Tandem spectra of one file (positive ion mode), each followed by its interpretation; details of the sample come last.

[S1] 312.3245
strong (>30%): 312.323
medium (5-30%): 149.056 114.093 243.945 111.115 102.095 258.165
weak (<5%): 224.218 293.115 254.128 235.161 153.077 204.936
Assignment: Ion formula probably C20H42NO+. A better scan would help confirm this. It comes off at 8.3 min.

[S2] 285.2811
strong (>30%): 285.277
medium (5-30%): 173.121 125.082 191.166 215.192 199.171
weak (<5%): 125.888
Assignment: Ion formula probably C18H37O2+. A better scan would help confirm this. It comes off at 8.1 min.

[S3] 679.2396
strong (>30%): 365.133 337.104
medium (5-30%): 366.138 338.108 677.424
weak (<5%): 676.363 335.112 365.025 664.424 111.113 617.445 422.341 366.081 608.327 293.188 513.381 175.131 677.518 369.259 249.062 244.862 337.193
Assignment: Tentative formulas, best first: C29H43O18+, score 0.22; C36H39O13+, score 0.18. It comes off at 8.8 min.

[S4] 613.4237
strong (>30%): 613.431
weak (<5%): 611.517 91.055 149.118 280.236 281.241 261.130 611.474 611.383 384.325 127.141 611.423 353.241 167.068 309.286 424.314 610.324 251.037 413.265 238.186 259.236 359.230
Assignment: Ion formula probably C32H62NaO9+. Another ion of the same compound would help confirm this. It comes off at 8.2 min.

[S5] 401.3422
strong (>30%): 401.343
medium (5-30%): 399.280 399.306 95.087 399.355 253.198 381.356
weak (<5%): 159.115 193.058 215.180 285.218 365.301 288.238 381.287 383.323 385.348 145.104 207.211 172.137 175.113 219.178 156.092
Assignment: Ion formula probably C27H45O2+. A better scan would help confirm this. It comes off at 8.1 min.

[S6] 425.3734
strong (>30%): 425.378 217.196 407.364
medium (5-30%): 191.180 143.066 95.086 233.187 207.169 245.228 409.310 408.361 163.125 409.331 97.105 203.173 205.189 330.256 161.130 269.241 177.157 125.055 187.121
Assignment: The ion is C30H49O+. A better scan would help confirm this. Some main peaks are unassigned, so the spectrum may be mixed. It comes off at 8.2 min.

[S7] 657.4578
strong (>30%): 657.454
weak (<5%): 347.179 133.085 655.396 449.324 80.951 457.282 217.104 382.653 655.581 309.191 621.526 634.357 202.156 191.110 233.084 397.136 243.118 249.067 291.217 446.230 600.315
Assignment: Ion formula probably C34H66NaO10+. Another ion of the same compound would help confirm this. It comes off at 8.2 min.

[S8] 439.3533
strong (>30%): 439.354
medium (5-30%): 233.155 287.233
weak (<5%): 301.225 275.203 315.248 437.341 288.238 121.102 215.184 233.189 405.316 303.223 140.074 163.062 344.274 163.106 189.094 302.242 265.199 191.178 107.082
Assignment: Ion formula probably C30H47O2+. A better scan would help confirm this. It comes off at 8.3 min.

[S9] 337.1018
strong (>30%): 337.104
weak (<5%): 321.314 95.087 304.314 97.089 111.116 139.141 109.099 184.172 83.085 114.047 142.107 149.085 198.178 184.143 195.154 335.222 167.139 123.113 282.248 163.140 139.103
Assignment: The ion is C18H18NaO5+. Another ion of the same compound would help confirm this. It comes off at 8.4 min.

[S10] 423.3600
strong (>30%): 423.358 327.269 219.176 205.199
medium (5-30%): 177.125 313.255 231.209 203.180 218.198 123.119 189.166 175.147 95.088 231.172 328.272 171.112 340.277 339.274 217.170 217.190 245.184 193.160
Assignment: Likely formula C30H46O ([M+H]+, ion C30H47O+). A better scan would help confirm this. It comes off at 8.4 min.
Annotated peaks: 175.147 = C13H19+ | 189.166 = C14H21+ | 193.160 = C13H21O+ | 203.180 = C15H23+ | 219.176 = C15H23O+ | 231.172 = C16H23O+ | 231.209 = C17H27+ | 313.255 = C22H33O+ | 327.269 = C23H35O+ (C7H12 lost) | 423.358 = C30H47O+ precursor

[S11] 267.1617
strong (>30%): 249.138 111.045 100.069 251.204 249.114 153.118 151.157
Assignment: Ion formula probably C15H23O4+. A better scan would help confirm this. It comes off at 8.5 min.

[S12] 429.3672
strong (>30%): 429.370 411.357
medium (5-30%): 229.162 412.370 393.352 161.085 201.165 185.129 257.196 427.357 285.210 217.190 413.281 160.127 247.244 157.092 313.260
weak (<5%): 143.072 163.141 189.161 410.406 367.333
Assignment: Ion formula probably C29H49O2+. A better scan would help confirm this. It comes off at 8.5 min.

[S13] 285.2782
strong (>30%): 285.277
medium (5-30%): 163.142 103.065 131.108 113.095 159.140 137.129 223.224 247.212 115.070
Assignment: Ion formula probably C18H37O2+. A better scan would help confirm this. It comes off at 8.1 min.

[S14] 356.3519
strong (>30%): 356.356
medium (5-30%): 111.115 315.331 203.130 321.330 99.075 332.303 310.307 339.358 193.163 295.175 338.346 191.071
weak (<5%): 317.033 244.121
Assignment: Ion formula probably C22H46NO2+. A better scan would help confirm this. It comes off at 8.4 min.

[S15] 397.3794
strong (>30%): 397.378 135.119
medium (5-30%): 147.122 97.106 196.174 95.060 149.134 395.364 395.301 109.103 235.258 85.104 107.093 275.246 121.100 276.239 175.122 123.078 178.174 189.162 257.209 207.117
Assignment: By mass alone: 149.134 C11H17+, 109.103 C8H13+. It comes off at 8.2 min.

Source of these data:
Source given for the study: environmental samples
Mass spectrometer: maXis
Setting: temperate forest facility
Material: soil swab near human cadaver
Treatment: cadaver decomposition
Method: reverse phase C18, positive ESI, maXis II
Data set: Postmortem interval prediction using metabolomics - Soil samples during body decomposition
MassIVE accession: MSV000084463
